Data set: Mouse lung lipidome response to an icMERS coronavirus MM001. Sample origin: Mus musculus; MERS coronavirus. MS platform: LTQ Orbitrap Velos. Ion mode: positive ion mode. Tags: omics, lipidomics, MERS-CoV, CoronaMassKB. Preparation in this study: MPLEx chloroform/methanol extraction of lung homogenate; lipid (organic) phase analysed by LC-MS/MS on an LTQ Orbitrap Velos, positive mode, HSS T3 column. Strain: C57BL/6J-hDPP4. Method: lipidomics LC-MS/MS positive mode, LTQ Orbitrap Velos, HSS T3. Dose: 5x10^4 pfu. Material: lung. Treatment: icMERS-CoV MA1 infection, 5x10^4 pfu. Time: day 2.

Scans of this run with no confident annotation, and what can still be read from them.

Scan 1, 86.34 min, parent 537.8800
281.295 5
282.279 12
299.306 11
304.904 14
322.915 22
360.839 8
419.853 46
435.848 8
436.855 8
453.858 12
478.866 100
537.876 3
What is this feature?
Likely inorganic or metal-containing ion.

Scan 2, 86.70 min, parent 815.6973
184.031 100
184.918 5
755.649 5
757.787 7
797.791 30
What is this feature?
Probably SM 42:1;O2, C47H95N2O6P, as [M+H]+.
Annotated peaks: 755.649: C44H88N2O5P+

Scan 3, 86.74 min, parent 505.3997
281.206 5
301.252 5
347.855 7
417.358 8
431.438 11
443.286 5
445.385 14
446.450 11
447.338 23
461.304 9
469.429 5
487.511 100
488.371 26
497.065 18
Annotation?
Best ion formula, uncertain: C30H53N2O4+.

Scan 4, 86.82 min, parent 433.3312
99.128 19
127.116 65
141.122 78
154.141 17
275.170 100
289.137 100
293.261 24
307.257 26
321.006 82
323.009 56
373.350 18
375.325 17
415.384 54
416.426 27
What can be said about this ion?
Best ion formula, uncertain: C27H45O4+. Some main peaks are unassigned, so the spectrum may be mixed.

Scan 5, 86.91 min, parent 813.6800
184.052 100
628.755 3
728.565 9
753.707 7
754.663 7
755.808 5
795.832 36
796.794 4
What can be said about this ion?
Tentatively the lipid SM 42:2;O2 (C47H93N2O6P, [M+H]+). A better scan would help confirm this.

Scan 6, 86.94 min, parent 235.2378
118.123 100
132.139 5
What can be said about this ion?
Best ion formula, uncertain: C12H31N2O2+.
Annotated peaks: 118.123: C6H16NO+ | 132.139: C7H18NO+

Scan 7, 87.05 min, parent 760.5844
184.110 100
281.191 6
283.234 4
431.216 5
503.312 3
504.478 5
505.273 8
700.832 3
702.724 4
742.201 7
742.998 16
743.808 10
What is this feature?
Best ion formula, uncertain: C42H83NO8P+. Class: Glycerophospholipids.
Annotated peaks: 184.110: C6H19NO3P+ | 281.191: C20H25O+ | 504.478: C33H62NO2+

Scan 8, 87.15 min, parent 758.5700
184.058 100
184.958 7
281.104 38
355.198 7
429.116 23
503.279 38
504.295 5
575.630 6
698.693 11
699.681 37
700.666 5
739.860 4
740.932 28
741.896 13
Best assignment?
Best ion formula, uncertain: C42H81NO8P+.

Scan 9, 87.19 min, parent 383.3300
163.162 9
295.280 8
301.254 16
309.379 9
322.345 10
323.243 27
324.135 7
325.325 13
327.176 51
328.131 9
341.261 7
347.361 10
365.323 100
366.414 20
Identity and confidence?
Best ion formula, uncertain: C27H43O+.
Chance of each structure: 7-dehydrodesmosterol, CC(C)=CCCC(C)C1CCC2C3=CC=C4CC(O)CCC4(C)C3CCC21C as [M+H]+, p=0.25 | CC(C)CCCC(C)C1CCC2C3=CC=C4CC(O)CCC4(C)C3=CCC21C as [M+H]+, p=0.06 | cholesta-5,7-dien-3beta,24S-diol, CC(C)C(O)CCC(C)C1CCC2C3=CC=C4CC(O)CCC4(C)C3CCC21C as [M+H-H2O]+, p=0.04 | none of these, p=0.65
Annotated peaks: 301.254: C21H33O+ | 365.323: C27H41+

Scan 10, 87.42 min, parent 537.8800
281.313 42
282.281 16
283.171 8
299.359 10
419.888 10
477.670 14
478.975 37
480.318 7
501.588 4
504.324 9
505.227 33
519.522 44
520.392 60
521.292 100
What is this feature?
Likely inorganic or metal-containing ion. A better scan would help confirm this.

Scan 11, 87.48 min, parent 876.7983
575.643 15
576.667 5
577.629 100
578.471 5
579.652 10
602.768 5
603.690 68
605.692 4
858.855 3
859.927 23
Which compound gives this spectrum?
Composition C55H106NO6+; not identified further. A better scan would help confirm this.

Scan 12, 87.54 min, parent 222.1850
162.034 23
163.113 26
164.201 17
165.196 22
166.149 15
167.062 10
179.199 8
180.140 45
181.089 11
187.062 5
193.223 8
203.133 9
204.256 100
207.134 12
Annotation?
Best ion formula, uncertain: C14H24NO+. Some main peaks are unassigned, so the spectrum may be mixed.

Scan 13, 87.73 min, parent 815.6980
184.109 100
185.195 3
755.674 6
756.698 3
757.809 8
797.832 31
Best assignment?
Tentatively the lipid SM 42:1;O2 (C47H96N2O6P, [M]+).
Annotated peaks: 184.109: C6H19NO3P+

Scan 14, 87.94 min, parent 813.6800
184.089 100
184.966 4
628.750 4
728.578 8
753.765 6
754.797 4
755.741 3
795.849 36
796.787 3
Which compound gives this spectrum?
Best ion formula, uncertain: C47H94N2O6P+. A better scan would help confirm this.

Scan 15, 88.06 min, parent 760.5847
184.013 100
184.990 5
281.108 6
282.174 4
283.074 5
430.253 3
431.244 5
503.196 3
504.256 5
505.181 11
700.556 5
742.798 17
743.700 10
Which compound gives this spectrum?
Best ion formula, uncertain: C42H83NO8P+. Class: Glycerophospholipids.

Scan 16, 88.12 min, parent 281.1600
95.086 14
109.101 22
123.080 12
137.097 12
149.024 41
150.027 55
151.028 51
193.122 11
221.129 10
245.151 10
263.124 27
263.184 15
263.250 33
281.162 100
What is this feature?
No annotation.

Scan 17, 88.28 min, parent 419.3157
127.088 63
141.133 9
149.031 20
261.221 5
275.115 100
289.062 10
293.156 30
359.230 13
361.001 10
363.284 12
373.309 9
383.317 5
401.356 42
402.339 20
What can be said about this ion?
Best ion formula, uncertain: C26H43O4+. A better scan would help confirm this. Some main peaks are unassigned, so the spectrum may be mixed.

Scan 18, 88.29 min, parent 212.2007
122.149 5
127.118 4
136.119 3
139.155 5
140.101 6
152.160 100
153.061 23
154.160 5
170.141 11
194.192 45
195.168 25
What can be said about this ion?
Best ion formula, uncertain: C13H26NO+. Some main peaks are unassigned, so the spectrum may be mixed.

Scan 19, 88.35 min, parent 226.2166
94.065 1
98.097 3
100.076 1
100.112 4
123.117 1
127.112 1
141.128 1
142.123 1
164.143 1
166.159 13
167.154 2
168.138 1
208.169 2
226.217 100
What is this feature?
Likely formula C14H27NO ([M+H]+, ion C14H28NO+).
Annotated peaks: 94.065: C6H8N+ | 98.097: C6H12N+ | 100.076: C5H10NO+ | 100.112: C6H14N+ | 123.117: C9H15+ | 127.112: C8H15O+ | 141.128: C9H17O+ | 142.123: C8H16NO+ | 164.143: C11H18N+ | 166.159: C11H20N+ | 168.138: C10H18NO+ | 226.217: C14H28NO+ (precursor)

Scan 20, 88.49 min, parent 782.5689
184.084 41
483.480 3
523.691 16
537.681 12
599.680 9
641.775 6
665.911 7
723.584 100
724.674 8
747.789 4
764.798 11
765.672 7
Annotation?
Best ion formula, uncertain: C44H81NO8P+.

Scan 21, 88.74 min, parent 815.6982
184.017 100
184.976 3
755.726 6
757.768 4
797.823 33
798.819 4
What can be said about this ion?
Best ion formula, uncertain: C47H96N2O6P+.
Annotated peaks: 184.017: C7H7NO3P+

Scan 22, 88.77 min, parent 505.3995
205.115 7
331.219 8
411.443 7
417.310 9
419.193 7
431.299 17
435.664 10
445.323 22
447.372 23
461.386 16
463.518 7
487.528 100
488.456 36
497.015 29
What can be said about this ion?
Best ion formula, uncertain: C30H53N2O4+. A better scan would help confirm this.

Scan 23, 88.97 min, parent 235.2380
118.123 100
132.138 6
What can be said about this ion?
Best ion formula, uncertain: C12H31N2O2+.
Annotated peaks: 118.123: C6H16NO+ | 132.138: C7H18NO+

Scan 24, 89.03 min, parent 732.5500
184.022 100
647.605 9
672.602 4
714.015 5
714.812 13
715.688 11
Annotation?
Candidate ion formulas, none certain: C40H79NO8P+, score 0.09.

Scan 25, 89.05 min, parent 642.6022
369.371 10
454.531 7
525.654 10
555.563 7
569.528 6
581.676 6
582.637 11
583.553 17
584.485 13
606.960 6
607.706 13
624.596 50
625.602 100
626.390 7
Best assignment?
Tentatively the lipid Cer 39:0;O4 (C39H79NO5, [M+H]+).
Annotated peaks: 369.371: C24H49O2+ | 624.596: C39H78NO4+

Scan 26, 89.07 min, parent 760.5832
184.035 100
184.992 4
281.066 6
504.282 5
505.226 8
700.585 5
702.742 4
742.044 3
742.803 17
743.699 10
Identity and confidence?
Best ion formula, uncertain: C42H83NO8P+.

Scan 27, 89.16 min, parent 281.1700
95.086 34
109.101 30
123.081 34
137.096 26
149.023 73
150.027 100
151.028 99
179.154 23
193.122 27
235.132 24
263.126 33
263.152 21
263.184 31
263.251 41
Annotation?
Best ion formula, uncertain: C14H26NaO4+. The call may need more than this one scan.

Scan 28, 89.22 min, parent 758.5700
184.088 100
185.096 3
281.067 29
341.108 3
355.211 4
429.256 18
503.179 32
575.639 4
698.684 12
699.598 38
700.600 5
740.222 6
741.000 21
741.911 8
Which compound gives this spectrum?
Best ion formula, uncertain: C42H81NO8P+.

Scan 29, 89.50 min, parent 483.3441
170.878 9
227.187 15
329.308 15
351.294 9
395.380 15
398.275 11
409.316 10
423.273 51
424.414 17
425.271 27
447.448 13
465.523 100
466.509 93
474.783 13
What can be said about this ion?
Best ion formula, uncertain: C29H48NaO4+. This ion alone may not settle the call.
